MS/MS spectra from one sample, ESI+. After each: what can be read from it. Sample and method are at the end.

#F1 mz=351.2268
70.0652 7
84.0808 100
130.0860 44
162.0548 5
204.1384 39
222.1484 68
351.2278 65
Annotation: Ranked ion formulas (unconfirmed): C19H31N2O4+ (95% of fragment height). Top candidate: [M+H]+ of C19H30N2O4. Under C19H31N2O4+: fragment formulas: 222.1484 C13H20NO2+, 204.1384 C13H18NO+, 162.0548 C9H8NO2+, 130.0860 C6H12NO2+, 84.0808 C5H10N+, 70.0652 C4H8N+. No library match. Elutes at 1.7 min.

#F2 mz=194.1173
58.0655 16 C3H8N+
135.0438 69 C8H7O2+ (C3H9N lost)
194.1173 100 C11H16NO2+ (precursor)
Annotation: [M]+ of C11H16NO2; a weak lead is (4-carboxyphenyl)methyl-trimethylazanium, C[N+](C)(C)Cc1ccc(C(=O)O)cc1 or something close to it. Confidence 0.52. Elutes at 1.7 min.
Possible structures for C11H16NO2 [M]+ (probability): (4-carboxyphenyl)methyl-trimethylazanium, C[N+](C)(C)Cc1ccc(C(=O)O)cc1, p=50%; (3-carboxyphenyl)methyl-trimethylazanium, C[N+](C)(C)Cc1cccc(C(=O)O)c1, p=6%; none of these, p=44%

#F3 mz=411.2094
84.0809 6 C5H10N+
110.0714 5
150.0526 21 C6H9NNaO2+
169.0945 22 C6H14N2NaO2+
265.1042 100 C12H18NaO5+
266.1071 10
268.2027 12 C17H27NNa+
393.2478 5
411.2089 7 C18H32N2NaO7+ (precursor)
Annotation: Likely formula C18H32N2O7 ([M+Na]+, ion C18H32N2NaO7+). Likely class: Carboxylic acids and derivatives. Another ion of the same compound would help confirm this. Confidence 0.89. Elutes at 1.8 min.

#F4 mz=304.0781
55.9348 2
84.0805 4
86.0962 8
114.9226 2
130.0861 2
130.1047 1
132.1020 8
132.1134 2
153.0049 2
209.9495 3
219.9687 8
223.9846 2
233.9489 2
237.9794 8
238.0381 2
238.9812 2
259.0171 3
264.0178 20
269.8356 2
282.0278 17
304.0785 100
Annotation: Low-mass fragments fit 132.1020 C6H14NO2+, 130.0861 C6H12NO2+, 86.0962 C5H12N+, 84.0805 C5H10N+. Possible markers: 86.0962 (leucine or isoleucine immonium), 84.0805 (lysine or pipecolate immonium). No formula scored well. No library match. Elutes at 1.7 min.

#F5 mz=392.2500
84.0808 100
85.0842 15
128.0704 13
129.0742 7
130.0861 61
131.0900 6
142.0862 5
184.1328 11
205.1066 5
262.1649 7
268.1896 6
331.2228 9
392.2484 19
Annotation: Low-mass fragments fit 142.0862 C7H12NO2+, 130.0861 C6H12NO2+, 128.0704 C6H10NO2+, 84.0808 C5H10N+. Possible markers: 84.0808 (lysine or pipecolate immonium). No formula scored well. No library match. Elutes at 1.8 min.

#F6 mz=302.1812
72.0557 4
84.0808 4 C5H10N+
86.0963 9 C5H12N+
100.0504 100 C3H6N3O+
132.1023 6 C6H14NO2+
154.0609 11 C6H8N3O2+
203.1389 5 C9H19N2O3+ (C3H5N3O lost)
302.1795 13 C12H24N5O4+ (precursor)
Annotation: Ion formula probably C12H24N5O4+. Confidence 0.50. Elutes at 1.9 min.

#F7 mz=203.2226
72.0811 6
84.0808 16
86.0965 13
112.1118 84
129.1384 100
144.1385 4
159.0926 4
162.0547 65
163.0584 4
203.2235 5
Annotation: Likely Spermine, NCCCNCCCCNCCCN (C10H26N4, [M+H]+). Some main peaks are unassigned, so the spectrum may be mixed. Elutes at 1.8 min.

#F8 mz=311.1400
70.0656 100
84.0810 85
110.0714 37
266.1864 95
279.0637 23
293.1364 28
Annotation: Low-mass fragments fit 110.0714 C5H8N3+, 84.0810 C5H10N+, 70.0656 C4H8N+. Possible markers: 110.0714 (histidine immonium), 84.0810 (lysine or pipecolate immonium), 70.0656 (proline immonium). No formula scored well. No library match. Elutes at 1.8 min.

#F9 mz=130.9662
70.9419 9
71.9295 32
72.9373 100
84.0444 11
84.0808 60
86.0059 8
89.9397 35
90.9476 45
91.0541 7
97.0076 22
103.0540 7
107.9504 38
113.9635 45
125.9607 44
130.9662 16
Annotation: Likely inorganic or metal-containing ion. Confidence 0.80. Elutes at 1.8 min.

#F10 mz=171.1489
55.0546 6 C4H7+
72.0446 54 C3H6NO+ (C6H13N lost)
72.0809 14 C4H10N+ (C5H9NO lost)
83.0856 17 C6H11+ (C3H8N2O lost)
86.0965 7 C5H12N+ (C4H7NO lost)
89.0708 82 C3H9N2O+ (C6H10 lost)
89.9400 13
107.9502 3
112.1121 8 C7H14N+ (C2H5NO lost)
125.9613 8
130.9660 33
142.0654 5
148.9770 52
171.1487 100 C9H19N2O+ (precursor)
Annotation: [M+H]+ of C9H18N2O; best candidate, uncertain: 3-Cyclohexyl-1,1-dimethylurea, CN(C)C(=O)NC1CCCCC1. Confidence 0.59. Elutes at 1.8 min.
Possible structures for C9H18N2O [M+H]+ (probability): 3-Cyclohexyl-1,1-dimethylurea, CN(C)C(=O)NC1CCCCC1, p=59%; none of these, p=41%

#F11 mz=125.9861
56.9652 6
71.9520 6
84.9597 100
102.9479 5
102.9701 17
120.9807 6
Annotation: Likely calcium adduct ion: CaC3H4NO2+. Confidence 0.65. Elutes at 1.8 min.

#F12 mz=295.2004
84.0806 5 C5H10N+
107.0491 19 C7H7O+
149.0599 6 C9H9O2+
196.1334 6 C11H18NO2+ (C5H9NO lost)
206.1173 100 C12H16NO2+ (C4H11NO lost)
207.1204 6
278.1745 31 C16H24NO3+ (NH3 lost)
295.2017 44 C16H27N2O3+ (precursor)
Annotation: Ion formula C16H27N2O3+; adduct and structure open. This scan alone may not settle the call. Confidence 0.92. Elutes at 1.7 min.

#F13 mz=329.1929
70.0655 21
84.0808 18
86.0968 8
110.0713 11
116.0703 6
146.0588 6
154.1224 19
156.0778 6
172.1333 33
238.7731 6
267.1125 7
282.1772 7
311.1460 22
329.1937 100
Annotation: Low-mass fragments fit 154.1224 C9H16NO+, 116.0703 C5H10NO2+, 110.0713 C5H8N3+, 86.0968 C5H12N+, 84.0808 C5H10N+, 70.0655 C4H8N+. Possible markers: 110.0713 (histidine immonium), 86.0968 (leucine or isoleucine immonium), 84.0808 (lysine or pipecolate immonium). No formula scored well. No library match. Elutes at 1.8 min.

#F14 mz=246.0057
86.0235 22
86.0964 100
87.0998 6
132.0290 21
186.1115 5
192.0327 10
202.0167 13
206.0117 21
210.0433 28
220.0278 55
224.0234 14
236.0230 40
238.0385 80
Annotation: Mass differences fit CO2 to 202.0167. Low-mass fragments fit 86.0235 C3H4NO2+. No formula scored well. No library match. Elutes at 1.7 min.

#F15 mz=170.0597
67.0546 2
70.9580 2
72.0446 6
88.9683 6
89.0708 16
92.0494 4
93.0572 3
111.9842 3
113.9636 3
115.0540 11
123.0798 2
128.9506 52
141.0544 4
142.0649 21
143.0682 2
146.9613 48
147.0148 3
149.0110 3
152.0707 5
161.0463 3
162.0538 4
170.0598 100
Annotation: Ion formula C11H8NO+; adduct and structure open. This scan alone may not settle the call. Elutes at 1.8 min.

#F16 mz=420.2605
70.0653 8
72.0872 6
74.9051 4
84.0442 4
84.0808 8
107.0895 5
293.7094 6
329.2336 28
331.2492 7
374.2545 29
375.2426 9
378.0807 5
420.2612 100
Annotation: Mass differences fit CH2O2 to 374.2545. Low-mass fragments fit 84.0808 C5H10N+, 84.0442 C4H6NO+, 70.0653 C4H8N+. Possible markers: 84.0808 (lysine or pipecolate immonium), 70.0653 (proline immonium). No formula scored well. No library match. Elutes at 1.8 min.

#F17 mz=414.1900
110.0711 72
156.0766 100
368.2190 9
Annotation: Low-mass fragments fit 156.0766 C6H10N3O2+, 110.0711 C5H8N3+. Possible markers: 110.0711 (histidine immonium). No formula scored well. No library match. Elutes at 1.6 min.

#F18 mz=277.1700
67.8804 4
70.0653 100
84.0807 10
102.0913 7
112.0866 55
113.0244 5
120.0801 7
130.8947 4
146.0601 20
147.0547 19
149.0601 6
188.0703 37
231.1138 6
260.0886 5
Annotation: Low-mass fragments fit 120.0801 C8H10N+, 112.0866 C5H10N3+, 102.0913 C5H12NO+, 84.0807 C5H10N+, 70.0653 C4H8N+. Possible markers: 70.0653 (proline immonium). No formula scored well. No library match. Elutes at 1.7 min.

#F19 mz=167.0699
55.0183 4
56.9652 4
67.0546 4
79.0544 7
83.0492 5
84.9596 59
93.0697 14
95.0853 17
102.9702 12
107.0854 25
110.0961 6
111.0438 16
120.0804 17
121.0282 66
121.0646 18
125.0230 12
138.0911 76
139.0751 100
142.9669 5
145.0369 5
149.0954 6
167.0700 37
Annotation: Mass differences fit CO to 139.0751, CH2O2 to 121.0646, C2H6O to 121.0282, C2H2O3 to 93.0697. Low-mass fragments fit 125.0230 C6H5O3+, 121.0646 C8H9O+, 111.0438 C6H7O2+, 107.0854 C8H11+, 95.0853 C7H11+, 93.0697 C7H9+, 79.0544 C6H7+. No formula scored well. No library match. Elutes at 1.7 min.

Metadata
Species: Mus musculus
Mass spectrometer: Q Exactive
Sample: strain: C57BL/6N; extract: methanol-water (1:1); latitude and longitude as deposited: 42.06 N, 87.67 W; method: C18 reverse phase, positive mode, Q Exactive; treatment: MV; material: stool; sleep: ad libitum; time: post stress
Study: ONR Primary - Stool
Tags: sleep, GNPS, ONR, Stool, Metabolomics
